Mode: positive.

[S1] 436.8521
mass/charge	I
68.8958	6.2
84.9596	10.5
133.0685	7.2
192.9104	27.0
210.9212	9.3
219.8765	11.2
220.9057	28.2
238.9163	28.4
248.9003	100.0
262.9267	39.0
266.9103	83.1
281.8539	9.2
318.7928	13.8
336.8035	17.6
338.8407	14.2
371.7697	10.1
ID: Reads as inorganic or metal-containing ion. (p = 0.65). Retention 12.2 min.

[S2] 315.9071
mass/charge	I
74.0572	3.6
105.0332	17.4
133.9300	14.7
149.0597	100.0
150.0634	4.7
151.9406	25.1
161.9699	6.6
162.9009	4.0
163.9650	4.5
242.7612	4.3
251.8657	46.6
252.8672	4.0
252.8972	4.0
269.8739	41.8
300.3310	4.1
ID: Reads as inorganic or metal-containing ion. (p = 0.80). Retention 8.2 min.

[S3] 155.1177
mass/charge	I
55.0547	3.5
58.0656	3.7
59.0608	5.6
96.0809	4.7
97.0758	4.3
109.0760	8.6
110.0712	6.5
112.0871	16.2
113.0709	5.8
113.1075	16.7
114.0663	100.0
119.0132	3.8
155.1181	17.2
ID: Tentative composition C8H15N2O+. This spectrum alone may not be enough to confirm it. Some main peaks are unassigned, so the spectrum may be mixed. Retention 10.7 min.

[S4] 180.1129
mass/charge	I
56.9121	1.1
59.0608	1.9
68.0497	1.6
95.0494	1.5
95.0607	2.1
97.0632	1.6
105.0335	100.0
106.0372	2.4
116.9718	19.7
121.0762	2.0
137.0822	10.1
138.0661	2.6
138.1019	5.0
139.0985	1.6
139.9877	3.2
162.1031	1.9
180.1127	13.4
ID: Ion C9H14N3O+, likely [M+H]+ of C9H13N3O; structure open. (p = 0.84). Retention 10.7 min.
Peak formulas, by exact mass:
180.1127: C9H14N3O+ precursor
138.1019: C7H12N3+ (C2H2O lost)
105.0335: C7H5O+ (C2H9N3 lost)

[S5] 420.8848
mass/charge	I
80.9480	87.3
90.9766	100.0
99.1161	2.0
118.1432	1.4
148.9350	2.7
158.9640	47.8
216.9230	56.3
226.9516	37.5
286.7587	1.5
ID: Reads as inorganic or metal-containing ion. (p = 0.80). Retention 11.8 min.

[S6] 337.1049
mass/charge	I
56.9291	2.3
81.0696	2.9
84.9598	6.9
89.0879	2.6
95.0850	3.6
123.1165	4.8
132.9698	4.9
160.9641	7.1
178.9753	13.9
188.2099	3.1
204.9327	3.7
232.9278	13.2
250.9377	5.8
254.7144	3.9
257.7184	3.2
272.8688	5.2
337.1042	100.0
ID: By mass alone: 123.1165 C9H15+, 95.0850 C7H11+, 81.0696 C6H9+. Retention 12.0 min.

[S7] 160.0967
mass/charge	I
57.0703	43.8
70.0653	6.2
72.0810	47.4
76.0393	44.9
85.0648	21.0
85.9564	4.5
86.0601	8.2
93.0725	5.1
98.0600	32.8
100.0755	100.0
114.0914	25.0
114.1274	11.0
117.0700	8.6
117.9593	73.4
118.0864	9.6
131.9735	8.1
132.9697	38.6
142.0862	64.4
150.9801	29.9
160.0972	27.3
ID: Losses from the precursor: H2O to 142.0862, CH2O2 to 114.0914, C2H4O2 to 100.0755, C2H5NO2 to 85.0648. By mass alone: 142.0862 C7H12NO2+, 118.0864 C5H12NO2+, 114.0914 C6H12NO+, 100.0755 C5H10NO+, 98.0600 C5H8NO+, 86.0601 C4H8NO+, 85.0648 C5H9O+, 76.0393 C2H6NO2+, 72.0810 C4H10N+, 70.0653 C4H8N+, 57.0703 C4H9+. Retention 8.8 min.

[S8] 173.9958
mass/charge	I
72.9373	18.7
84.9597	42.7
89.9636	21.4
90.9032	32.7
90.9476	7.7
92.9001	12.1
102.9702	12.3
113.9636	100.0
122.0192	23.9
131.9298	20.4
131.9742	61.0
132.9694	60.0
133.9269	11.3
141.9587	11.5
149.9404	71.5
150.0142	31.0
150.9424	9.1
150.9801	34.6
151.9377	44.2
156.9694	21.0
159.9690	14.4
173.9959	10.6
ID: Reads as inorganic or metal-containing ion. (p = 0.80). Retention 12.0 min.

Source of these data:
Organism: Homo sapiens
Instrument: Q Exactive
Study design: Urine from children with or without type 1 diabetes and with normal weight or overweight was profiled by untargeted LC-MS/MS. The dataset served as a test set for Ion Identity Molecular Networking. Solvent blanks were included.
Material: urine
Method: C18 RP-UHPLC, positive mode, Q Exactive
Data set: IIN - Seed Urine Data
Keywords: Urine, Diabetes, Human
